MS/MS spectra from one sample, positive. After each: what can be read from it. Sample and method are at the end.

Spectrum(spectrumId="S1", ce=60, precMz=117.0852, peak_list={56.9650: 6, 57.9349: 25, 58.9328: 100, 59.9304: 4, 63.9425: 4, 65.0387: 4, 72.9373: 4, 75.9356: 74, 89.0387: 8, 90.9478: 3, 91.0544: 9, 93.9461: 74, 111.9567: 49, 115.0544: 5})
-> No confident match or formula.

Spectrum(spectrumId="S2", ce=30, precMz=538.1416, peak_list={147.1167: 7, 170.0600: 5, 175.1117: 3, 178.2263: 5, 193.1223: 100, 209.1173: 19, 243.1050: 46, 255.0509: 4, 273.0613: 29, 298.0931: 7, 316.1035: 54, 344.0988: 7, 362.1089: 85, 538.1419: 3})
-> Mass differences fit C6H8O6 to 362.1089. Low-mass fragments fit 147.1167 C11H15+.

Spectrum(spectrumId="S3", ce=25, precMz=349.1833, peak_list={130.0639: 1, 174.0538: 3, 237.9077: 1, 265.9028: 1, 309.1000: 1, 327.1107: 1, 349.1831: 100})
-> Composition C14H30NaO8+; not identified further. This ion alone may not settle the call.

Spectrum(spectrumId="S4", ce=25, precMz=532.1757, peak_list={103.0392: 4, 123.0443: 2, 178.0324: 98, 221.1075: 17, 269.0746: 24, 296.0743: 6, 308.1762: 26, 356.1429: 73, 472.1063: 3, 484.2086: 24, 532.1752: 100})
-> Mass differences fit C6H8O6 to 356.1429. Formula candidates: C25H30N3O8S+ 0.48.

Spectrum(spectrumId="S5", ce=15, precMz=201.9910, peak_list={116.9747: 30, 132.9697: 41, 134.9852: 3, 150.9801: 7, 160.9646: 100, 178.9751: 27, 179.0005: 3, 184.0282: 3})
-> Likely inorganic or metal-containing ion. Confidence 0.80.

Spectrum(spectrumId="S6", ce=30, precMz=363.1650, peak_list={81.0693: (7, "C6H9+"), 85.0278: (7, "C4H5O2+"), 107.0849: (7, "C8H11+"), 109.1007: (16, "C8H13+"), 123.1163: (7, "C9H15+"), 133.1007: (30, "C10H13+"), 141.1269: (100, "C9H17O+"), 142.1302: 6, 151.1113: (17, "C10H15O+"), 161.0593: (13, "C10H9O2+"), 169.1219: (79, "C10H17O2+"), 191.0699: (12, "C11H11O3+"), 220.1330: 15, 243.0901: 8})
-> C16H27O9+; most likely C16H26O9 as [M+H]+. No structure assigned. Confidence 0.83.

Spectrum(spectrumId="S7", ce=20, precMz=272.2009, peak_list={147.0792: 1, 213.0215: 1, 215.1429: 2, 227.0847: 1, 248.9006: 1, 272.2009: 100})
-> Best ion formula, uncertain: C18H26NO+.

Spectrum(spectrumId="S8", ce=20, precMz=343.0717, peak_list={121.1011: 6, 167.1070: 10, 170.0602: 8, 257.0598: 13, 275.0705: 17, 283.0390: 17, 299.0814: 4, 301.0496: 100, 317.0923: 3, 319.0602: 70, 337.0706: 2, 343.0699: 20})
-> Low-mass fragments fit 121.1011 C9H13+.

Spectrum(spectrumId="S9", ce=10, precMz=427.1938, peak_list={251.0906: 1, 251.1260: (2, "C12H20NaO4+"), 251.1614: (5, "C13H24NaO3+"), 269.2105: 1, 409.1832: (1, "C19H30NaO8+"), 427.1934: (100, "C19H32NaO9+ precursor")})
-> Best ion formula, uncertain: C19H32NaO9+. Confidence 0.54.

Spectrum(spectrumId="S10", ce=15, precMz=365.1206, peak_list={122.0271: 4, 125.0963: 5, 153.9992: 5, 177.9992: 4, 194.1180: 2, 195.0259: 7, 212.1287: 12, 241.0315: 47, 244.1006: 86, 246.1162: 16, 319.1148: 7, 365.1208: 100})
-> Composition C16H22NaO8+; not identified further. This ion alone may not settle the call.

Spectrum(spectrumId="S11", ce=80, precMz=546.1159, peak_list={79.0541: (5, "C6H7+"), 106.0653: (11, "C7H8N+"), 107.0605: (13, "C6H7N2+"), 107.0731: 10, 135.0555: (100, "C7H7N2O+"), 136.0758: (25, "C8H10NO+"), 152.0166: 21, 153.0242: 6, 204.0631: 9, 234.0193: 4, 236.0352: 95, 252.0767: (7, "C14H10N3O2+"), 254.0926: (11, "C14H12N3O2+"), 268.1082: (9, "C15H14N3O2+")})
-> [M+H]+ of C22H22F3N3O8S; a weak lead is Cc1c(OCC(F)(F)F)ccnc1CSc1nc2ccc(OC3OC(C(=O)O)C(O)C(O)C3O)cc2[nH]1 or something close to it. Confidence 0.51.
Structure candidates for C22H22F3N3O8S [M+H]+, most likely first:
  41% Cc1c(OCC(F)(F)F)ccnc1CSc1nc2ccc(OC3OC(C(=O)O)C(O)C(O)C3O)cc2[nH]1
  3% Cc1c(OCC(F)(F)F)ccnc1CSc1nc2c(OC3OC(C(=O)O)C(O)C(O)C3O)cccc2[nH]1 (in silico)
  56% other

Spectrum(spectrumId="S12", ce=30, precMz=447.0929, peak_list={162.1126: 3, 271.0604: (100, "C15H11O5+")})
-> Best ion formula, uncertain: C21H19O11+. Confidence 0.71.

Spectrum(spectrumId="S13", ce=30, precMz=484.2177, peak_list={84.0803: (13, "C5H10N+"), 85.0277: 3, 102.0910: (43, "C5H12NO+"), 141.0176: 4, 141.0693: 4, 203.0697: 2, 207.1013: (11, "C12H15O3+"), 290.1745: 7, 308.1853: (100, "C17H26NO4+"), 309.1348: 3, 309.1885: 12, 315.1678: 2, 327.1474: 4, 355.1426: 2})
-> C23H34NO10+; most likely C23H33NO10 as [M+H]+. No structure assigned. Confidence 0.81.

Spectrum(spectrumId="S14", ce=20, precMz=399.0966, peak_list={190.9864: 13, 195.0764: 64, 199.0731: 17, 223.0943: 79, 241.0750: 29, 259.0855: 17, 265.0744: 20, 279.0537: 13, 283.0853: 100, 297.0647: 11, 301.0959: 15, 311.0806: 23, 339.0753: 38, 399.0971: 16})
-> Mass differences fit C2H4O2 to 339.0753.

Spectrum(spectrumId="S15", ce=15, precMz=382.1320, peak_list={90.0915: (54, "C4H12NO+"), 170.0604: 4, 207.0992: 4, 213.0911: (100, "C14H13O2+"), 293.0480: (35, "C14H13O5S+"), 301.0501: 6, 319.0606: 5, 340.9980: 8, 356.1283: 9, 359.0078: 12, 382.1323: (10, "C18H24NO6S+ precursor")})
-> C18H24NO6S+; most likely C18H23NO6S as [M+H]+. No structure assigned. Confidence 0.77.

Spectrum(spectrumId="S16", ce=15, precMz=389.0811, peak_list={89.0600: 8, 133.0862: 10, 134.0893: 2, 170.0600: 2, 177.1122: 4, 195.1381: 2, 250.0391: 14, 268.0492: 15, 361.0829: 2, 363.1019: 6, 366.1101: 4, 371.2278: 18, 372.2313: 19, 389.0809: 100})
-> Low-mass fragments fit 133.0862 C6H13O3+, 89.0600 C4H9O2+. Often a marker: 133.0862 (polyethylene glycol unit), 89.0600 (polyethylene glycol unit); isomers are possible.

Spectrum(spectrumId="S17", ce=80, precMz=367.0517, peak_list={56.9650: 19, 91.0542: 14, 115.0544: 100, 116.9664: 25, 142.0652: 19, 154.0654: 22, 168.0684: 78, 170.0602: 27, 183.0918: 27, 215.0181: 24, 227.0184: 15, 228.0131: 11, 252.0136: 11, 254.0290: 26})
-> Low-mass fragments fit 142.0652 C10H8N+, 115.0544 C9H7+, 91.0542 C7H7+.

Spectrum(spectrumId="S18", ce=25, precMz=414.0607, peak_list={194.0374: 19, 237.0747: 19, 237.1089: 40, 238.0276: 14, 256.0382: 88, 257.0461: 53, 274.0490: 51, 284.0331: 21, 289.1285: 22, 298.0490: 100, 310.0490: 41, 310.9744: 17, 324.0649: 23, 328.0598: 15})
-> Mass differences fit C3H2O3 to 328.0598, C6H8O6 to 238.0276.

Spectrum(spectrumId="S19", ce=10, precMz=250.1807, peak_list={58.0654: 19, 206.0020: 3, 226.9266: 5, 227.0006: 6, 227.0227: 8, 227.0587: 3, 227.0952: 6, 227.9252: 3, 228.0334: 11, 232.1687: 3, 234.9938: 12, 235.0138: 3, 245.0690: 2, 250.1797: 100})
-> Tentatively N,O-Desmethyltramadol, CN(C)CC1CCCCC1(O)c1cccc(O)c1 (C15H23NO2, [M+H]+).

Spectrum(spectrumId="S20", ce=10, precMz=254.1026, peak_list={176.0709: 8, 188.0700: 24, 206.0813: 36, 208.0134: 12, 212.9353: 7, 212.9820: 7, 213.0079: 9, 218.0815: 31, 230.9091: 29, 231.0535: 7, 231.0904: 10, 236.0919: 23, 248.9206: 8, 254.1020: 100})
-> Best ion formula, uncertain: C12H16NO5+.

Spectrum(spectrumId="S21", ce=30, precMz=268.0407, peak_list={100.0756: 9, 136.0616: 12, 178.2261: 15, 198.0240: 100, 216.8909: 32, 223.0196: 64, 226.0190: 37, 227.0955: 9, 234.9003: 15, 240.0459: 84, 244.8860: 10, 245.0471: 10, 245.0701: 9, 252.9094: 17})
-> Mass differences fit CO to 240.0459, CH3NO to 223.0196. Low-mass fragments fit 100.0756 C5H10NO+.

Spectrum(spectrumId="S22", ce=10, precMz=427.1577, peak_list={54.9923: 2, 92.1167: 2, 129.0546: (3, "C6H9O3+"), 233.1531: (3, "C15H21O2+"), 236.0320: 2, 251.1258: (21, "C12H20NaO4+"), 251.1638: (3, "C15H23O3+"), 269.2106: 4, 287.2216: 2, 339.1581: 2, 383.1376: 3, 386.0952: 3, 404.1324: 5, 427.1573: (100, "C18H28NaO10+ precursor")})
-> C18H28NaO10+; most likely C18H28O10 as [M+Na]+. No structure assigned. This scan alone may not settle the call. Confidence 0.76.

Spectrum(spectrumId="S23", ce=10, precMz=432.2812, peak_list={50.9290: 5, 105.1136: 5, 137.0281: 4, 179.8949: 5, 185.8055: 5, 282.0850: 4, 289.0967: 5, 319.3475: 6, 348.2372: 5, 386.1197: 6, 404.1306: 10, 404.6656: 5, 415.2539: (100, "C18H39O10+"), 432.2804: (72, "C18H42NO10+ precursor")})
-> [M+NH4]+ of C18H38O10, probably Nonaethylene glycol, OCCOCCOCCOCCOCCOCCOCCOCCOCCO. Class: Organooxygen compounds. This scan alone may not settle the call. Confidence 0.71.
Structure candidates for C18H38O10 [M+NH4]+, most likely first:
  71% Nonaethylene glycol, OCCOCCOCCOCCOCCOCCOCCOCCOCCO
  29% other

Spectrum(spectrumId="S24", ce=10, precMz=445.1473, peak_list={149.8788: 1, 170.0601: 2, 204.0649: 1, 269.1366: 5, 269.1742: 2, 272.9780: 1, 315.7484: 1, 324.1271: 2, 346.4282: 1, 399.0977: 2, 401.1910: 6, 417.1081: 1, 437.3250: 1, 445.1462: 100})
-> Composition C21H26NaO9+; not identified further. This ion alone may not settle the call.

Spectrum(spectrumId="S25", ce=10, precMz=477.1737, peak_list={173.0386: 3, 178.2265: 6, 206.9406: 3, 233.1694: 3, 299.1626: (4, "C17H24NaO3+"), 301.1411: (83, "C16H22NaO4+"), 315.8265: 3, 375.8691: 3, 401.8665: 3, 431.0659: 8, 446.0088: 3, 449.0746: 4, 459.2797: 3, 477.1728: (100, "C22H30NaO10+ precursor")})
-> C22H30NaO10+; most likely C22H30O10 as [M+Na]+. No structure assigned. This scan alone may not settle the call. Confidence 0.81.

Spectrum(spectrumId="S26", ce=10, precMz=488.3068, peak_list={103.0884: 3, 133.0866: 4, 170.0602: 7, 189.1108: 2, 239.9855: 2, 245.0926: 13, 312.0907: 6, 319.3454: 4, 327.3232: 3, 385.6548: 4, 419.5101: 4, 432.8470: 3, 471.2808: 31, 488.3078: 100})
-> Mass differences fit NH3 to 471.2808. Low-mass fragments fit 133.0866 C6H13O3+.

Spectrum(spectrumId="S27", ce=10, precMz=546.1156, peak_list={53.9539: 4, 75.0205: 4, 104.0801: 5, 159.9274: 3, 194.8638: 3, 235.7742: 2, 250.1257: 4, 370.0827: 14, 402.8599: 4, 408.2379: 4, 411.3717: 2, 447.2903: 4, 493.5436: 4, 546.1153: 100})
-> Composition C22H23F3N3O8S+; not identified further. This scan alone may not settle the call.

Spectrum(spectrumId="S28", ce=10, precMz=564.3597, peak_list={73.9725: 2, 79.9470: 2, 133.0858: (5, "C6H13O3+ (*CCOCCOCCO)"), 177.1118: (5, "C8H17O4+ (*CCOCCOCCOCCO)"), 196.2144: 2, 237.1213: 3, 240.9309: 2, 260.7393: 2, 267.1766: 2, 307.3743: 2, 380.0068: 2, 485.7826: 3, 547.3320: (50, "C24H51O13+"), 564.3591: (100, "C24H54NO13+ precursor")})
-> [M+NH4]+ of C24H50O13, probably dodecaethylene glycol, OCCOCCOCCOCCOCCOCCOCCOCCOCCOCCOCCOCCO. This scan alone may not settle the call. Confidence 0.78.
Structure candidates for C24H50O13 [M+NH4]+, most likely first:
  78% dodecaethylene glycol, OCCOCCOCCOCCOCCOCCOCCOCCOCCOCCOCCOCCO
  22% other

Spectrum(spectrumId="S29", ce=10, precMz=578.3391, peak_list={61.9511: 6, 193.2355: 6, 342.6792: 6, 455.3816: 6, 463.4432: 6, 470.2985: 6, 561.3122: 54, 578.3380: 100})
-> Mass differences fit NH3 to 561.3122. Formula candidates: C37H44N3O3+ 0.14.

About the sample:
Source given for the study: Homo sapiens
Title: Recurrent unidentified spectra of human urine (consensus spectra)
